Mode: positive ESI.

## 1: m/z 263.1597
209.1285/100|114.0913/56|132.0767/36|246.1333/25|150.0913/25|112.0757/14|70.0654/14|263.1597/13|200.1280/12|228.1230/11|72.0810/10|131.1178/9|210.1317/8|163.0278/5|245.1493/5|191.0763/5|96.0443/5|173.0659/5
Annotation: C11H23N2O5+; most likely C11H22N2O5 as [M+H]+. No structure assigned. Confidence 0.84. Elutes at 21 s.
Structure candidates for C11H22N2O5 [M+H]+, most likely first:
- CC(=O)NCCCCNCC(=O)C(O)C(O)CO (in silico) 0.14
- none of these 0.86
Peak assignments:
- m/z 70.0654 C4H8N+
- m/z 72.0810 C4H10N+
- m/z 96.0443 C5H6NO+
- m/z 112.0757 C6H10NO+
- m/z 114.0913 C6H12NO+
- m/z 131.1178 C6H15N2O+
- m/z 150.0913 C9H12NO+
- m/z 200.1280 C10H18NO3+ loss of CH5NO2
- m/z 209.1285 C11H17N2O2+ loss of 3 H2O
- m/z 228.1230 C11H18NO4+ loss of H2O + NH3
- m/z 245.1493 C11H21N2O4+ loss of H2O
- m/z 246.1333 C11H20NO5+ loss of NH3
- m/z 263.1597 C11H23N2O5+ (precursor)

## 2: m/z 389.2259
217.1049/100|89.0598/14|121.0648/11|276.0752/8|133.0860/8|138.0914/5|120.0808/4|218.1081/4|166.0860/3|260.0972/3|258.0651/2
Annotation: By mass alone: 121.0648 C8H9O+, 89.0598 C4H9O2+. Elutes at 28 s.

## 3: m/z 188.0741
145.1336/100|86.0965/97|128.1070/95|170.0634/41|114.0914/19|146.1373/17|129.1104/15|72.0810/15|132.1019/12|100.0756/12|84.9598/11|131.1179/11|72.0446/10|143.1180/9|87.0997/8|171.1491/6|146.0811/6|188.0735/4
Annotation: Tentative composition C8H14NO2S+. The call may need more than this one scan. Confidence 0.59. Elutes at 43 s.
Peak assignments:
- m/z 72.0446 C3H6NO+
- m/z 72.0810 C4H10N+
- m/z 86.0965 C5H12N+
- m/z 100.0756 C5H10NO+ loss of C3H4OS
- m/z 114.0914 C6H12NO+ loss of C2H2OS
- m/z 128.1070 C7H14NO+ loss of COS
- m/z 170.0634 C8H12NOS+ loss of H2O
- m/z 188.0735 C8H14NO2S+ (precursor)

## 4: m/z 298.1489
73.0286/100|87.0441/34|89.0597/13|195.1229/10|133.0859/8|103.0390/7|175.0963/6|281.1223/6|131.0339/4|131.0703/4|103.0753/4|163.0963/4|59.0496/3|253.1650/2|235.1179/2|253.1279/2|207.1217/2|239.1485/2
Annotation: Tentative composition C11H24NO8+. Confidence 0.53. Elutes at 114 s.
Structure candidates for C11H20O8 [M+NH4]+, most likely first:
- O=COCCOCCOCCOCCOCC(=O)O (in silico) 0.10
- none of these 0.90
Peak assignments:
- m/z 73.0286 C3H5O2+
- m/z 87.0441 C4H7O2+
- m/z 89.0597 C4H9O2+
- m/z 103.0390 C4H7O3+
- m/z 131.0339 C5H7O4+
- m/z 175.0963 C8H15O4+
- m/z 195.1229 C8H19O5+
- m/z 281.1223 C11H21O8+ loss of NH3

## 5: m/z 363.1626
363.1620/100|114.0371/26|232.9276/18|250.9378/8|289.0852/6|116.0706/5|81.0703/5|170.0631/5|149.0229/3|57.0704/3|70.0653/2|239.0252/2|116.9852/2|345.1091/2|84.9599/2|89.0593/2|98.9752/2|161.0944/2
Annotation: By mass alone: 149.0229 C8H5O3+, 116.0706 C5H10NO2+, 89.0593 C4H9O2+, 81.0703 C6H9+, 70.0653 C4H8N+, 57.0704 C4H9+. Elutes at 153 s.

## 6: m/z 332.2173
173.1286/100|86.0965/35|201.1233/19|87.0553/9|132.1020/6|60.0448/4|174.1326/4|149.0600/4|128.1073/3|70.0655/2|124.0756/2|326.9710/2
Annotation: [M+H]+ of C15H29N3O5; a weak lead is Ser-Ile-Leu, CCC(C)C(NC(=O)C(N)CO)C(=O)NC(CC(C)C)C(=O)O or something close to it. Confidence 0.51. Elutes at 167 s.
Structure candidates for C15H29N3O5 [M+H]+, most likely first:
- Ser-Ile-Ile, CCC(C)C(NC(=O)C(NC(=O)C(N)CO)C(C)CC)C(=O)O 0.16
- Ser-Ile-Leu, CCC(C)C(NC(=O)C(N)CO)C(=O)NC(CC(C)C)C(=O)O 0.10
- Ser-Leu-Leu, CC(C)CC(NC(=O)C(CC(C)C)NC(=O)C(N)CO)C(=O)O 0.04
- Ser-Leu-Ile, CCC(C)C(NC(=O)C(CC(C)C)NC(=O)C(N)CO)C(=O)O 0.04
- none of these 0.66
Peak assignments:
- m/z 60.0448 C2H6NO+
- m/z 86.0965 C5H12N+
- m/z 87.0553 C3H7N2O+
- m/z 132.1020 C6H14NO2+
- m/z 149.0600 C9H9O2+
- m/z 173.1286 C8H17N2O2+
- m/z 201.1233 C9H17N2O3+

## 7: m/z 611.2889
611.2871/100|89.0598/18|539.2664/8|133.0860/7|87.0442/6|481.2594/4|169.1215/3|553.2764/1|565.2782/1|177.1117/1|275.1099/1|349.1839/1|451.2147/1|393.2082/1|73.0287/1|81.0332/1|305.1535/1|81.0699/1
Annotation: By mass alone: 89.0598 C4H9O2+, 87.0442 C4H7O2+, 73.0287 C3H5O2+. Often a marker: 89.0598 (polyethylene glycol unit); isomers are possible. Elutes at 197 s.

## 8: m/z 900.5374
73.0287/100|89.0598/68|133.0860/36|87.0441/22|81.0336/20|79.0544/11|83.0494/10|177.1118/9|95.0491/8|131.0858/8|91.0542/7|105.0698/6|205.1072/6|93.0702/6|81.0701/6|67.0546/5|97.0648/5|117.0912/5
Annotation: Tentative composition C39H82NO21+. Confidence 0.57. Elutes at 223 s.
Structure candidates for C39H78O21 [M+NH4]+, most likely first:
- O=C(O)CCOCCOCCOCCOCCOCCOCCOCCOCCOCCOCCOCCOCCOCCOCCOCCOCCOCCOCCO 0.11
- O=COCCOCCOCCOCCOCCOCCOCCOCCOCCOCCOCCOCCOCCOCCOCCOCCOCCOCCOCCO (in silico) 0.09
- COC(=O)COCCOCCOCCOCCOCCOCCOCCOCCOCCOCCOCCOCCOCCOCCOCCOCCOCCOCCO 0.06
- none of these 0.74
Peak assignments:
- m/z 67.0546 C5H7+
- m/z 73.0287 C3H5O2+
- m/z 79.0544 C6H7+
- m/z 81.0336 C5H5O+
- m/z 81.0701 C6H9+
- m/z 83.0494 C5H7O+
- m/z 87.0441 C4H7O2+
- m/z 89.0598 C4H9O2+
- m/z 91.0542 C7H7+
- m/z 93.0702 C7H9+
- m/z 95.0491 C6H7O+
- m/z 97.0648 C6H9O+
- m/z 105.0698 C8H9+
- m/z 117.0912 C6H13O2+
- m/z 131.0858 C10H11+
- m/z 177.1118 C8H17O4+
- m/z 205.1072 C9H17O5+

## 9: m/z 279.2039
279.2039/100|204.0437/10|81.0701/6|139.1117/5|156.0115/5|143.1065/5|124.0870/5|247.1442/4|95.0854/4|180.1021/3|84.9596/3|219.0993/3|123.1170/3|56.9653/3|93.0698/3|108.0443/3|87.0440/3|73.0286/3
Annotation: C14H28N2NaO2+; most likely C14H28N2O2 as [M+Na]+. No structure assigned. Another ion of the same compound would help confirm this. Confidence 0.93. Elutes at 249 s.
Peak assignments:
- m/z 73.0286 C3H5O2+
- m/z 81.0701 C6H9+
- m/z 87.0440 C4H7O2+
- m/z 93.0698 C7H9+
- m/z 95.0854 C7H11+
- m/z 108.0443 C6H6NO+
- m/z 123.1170 C9H15+
- m/z 139.1117 C9H15O+
- m/z 143.1065 C8H15O2+
- m/z 279.2039 C14H28N2NaO2+ (precursor)

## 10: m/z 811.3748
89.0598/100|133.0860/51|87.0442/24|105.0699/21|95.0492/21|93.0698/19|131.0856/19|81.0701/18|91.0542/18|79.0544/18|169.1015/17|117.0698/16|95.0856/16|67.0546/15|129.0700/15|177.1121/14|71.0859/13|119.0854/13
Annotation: By mass alone: 169.1015 C13H13+, 131.0856 C10H11+, 129.0700 C10H9+, 119.0854 C9H11+, 117.0698 C9H9+, 105.0699 C8H9+, 95.0856 C7H11+, 95.0492 C6H7O+, 93.0698 C7H9+, 91.0542 C7H7+, 89.0598 C4H9O2+, 87.0442 C4H7O2+, 81.0701 C6H9+, 79.0544 C6H7+, 71.0859 C5H11+, 67.0546 C5H7+. Often a marker: 91.0542 (benzyl or tropylium), 89.0598 (polyethylene glycol unit); isomers are possible. Elutes at 363 s.

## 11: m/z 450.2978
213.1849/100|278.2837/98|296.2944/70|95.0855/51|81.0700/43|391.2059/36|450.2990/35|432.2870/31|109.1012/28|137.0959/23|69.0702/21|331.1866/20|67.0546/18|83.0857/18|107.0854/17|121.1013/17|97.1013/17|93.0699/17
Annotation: Tentative composition C22H45NO6P+. Confidence 0.86. Elutes at 375 s.
Peak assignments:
- m/z 67.0546 C5H7+
- m/z 69.0702 C5H9+
- m/z 81.0700 C6H9+
- m/z 83.0857 C6H11+
- m/z 93.0699 C7H9+
- m/z 95.0855 C7H11+
- m/z 97.1013 C7H13+
- m/z 107.0854 C8H11+
- m/z 109.1012 C8H13+
- m/z 121.1013 C9H13+
- m/z 137.0959 C9H13O+
- m/z 213.1849 C13H25O2+
- m/z 278.2837 C19H36N+
- m/z 296.2944 C19H38NO+
- m/z 432.2870 C22H43NO5P+ loss of H2O
- m/z 450.2990 C22H45NO6P+ (precursor)

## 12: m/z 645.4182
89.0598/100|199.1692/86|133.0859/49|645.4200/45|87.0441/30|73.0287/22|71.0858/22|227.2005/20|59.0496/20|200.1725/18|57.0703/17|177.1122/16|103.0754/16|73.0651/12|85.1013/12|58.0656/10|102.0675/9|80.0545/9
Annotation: C32H62NaO11+; most likely C32H62O11 as [M+Na]+. No structure assigned. Another ion of the same compound would help confirm this. Confidence 0.84. Elutes at 380 s.
Peak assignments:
- m/z 57.0703 C4H9+
- m/z 59.0496 C3H7O+
- m/z 71.0858 C5H11+
- m/z 73.0287 C3H5O2+
- m/z 73.0651 C4H9O+
- m/z 85.1013 C6H13+
- m/z 87.0441 C4H7O2+
- m/z 89.0598 C4H9O2+
- m/z 103.0754 C5H11O2+
- m/z 177.1122 C8H17O4+
- m/z 199.1692 C12H23O2+
- m/z 227.2005 C14H27O2+
- m/z 645.4200 C32H62NaO11+ (precursor)

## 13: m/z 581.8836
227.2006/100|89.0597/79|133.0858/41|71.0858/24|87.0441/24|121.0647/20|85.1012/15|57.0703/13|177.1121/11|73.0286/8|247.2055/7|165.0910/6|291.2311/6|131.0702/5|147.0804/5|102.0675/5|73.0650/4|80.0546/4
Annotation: By mass alone: 131.0702 C6H11O3+, 121.0647 C8H9O+, 89.0597 C4H9O2+, 87.0441 C4H7O2+, 85.1012 C6H13+, 73.0286 C3H5O2+, 71.0858 C5H11+, 57.0703 C4H9+. Often a marker: 89.0597 (polyethylene glycol unit); isomers are possible. Elutes at 396 s.

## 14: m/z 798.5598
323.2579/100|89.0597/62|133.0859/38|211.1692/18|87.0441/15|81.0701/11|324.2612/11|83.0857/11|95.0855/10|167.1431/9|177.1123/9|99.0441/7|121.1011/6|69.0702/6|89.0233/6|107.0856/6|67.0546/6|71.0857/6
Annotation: By mass alone: 167.1431 C11H19O+, 121.1011 C9H13+, 107.0856 C8H11+, 99.0441 C5H7O2+, 95.0855 C7H11+, 89.0597 C4H9O2+, 89.0233 C3H5O3+, 87.0441 C4H7O2+, 83.0857 C6H11+, 81.0701 C6H9+, 71.0857 C5H11+, 69.0702 C5H9+, 67.0546 C5H7+. Often a marker: 89.0597 (polyethylene glycol unit); isomers are possible. Elutes at 407 s.

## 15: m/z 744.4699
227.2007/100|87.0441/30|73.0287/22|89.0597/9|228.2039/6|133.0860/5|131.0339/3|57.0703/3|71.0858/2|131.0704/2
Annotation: Candidate ion formulas, none certain: C42H66NO10+ (score 0.11, explains 95%). By mass alone: 89.0597 C4H9O2+, 87.0441 C4H7O2+, 73.0287 C3H5O2+. Elutes at 421 s.

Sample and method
Source: Homo sapiens
Mass spectrometer: Q Exactive
Study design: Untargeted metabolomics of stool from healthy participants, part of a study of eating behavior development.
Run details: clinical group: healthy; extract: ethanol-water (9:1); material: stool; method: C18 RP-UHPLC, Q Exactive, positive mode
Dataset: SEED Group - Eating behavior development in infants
Tags: Metabolomics
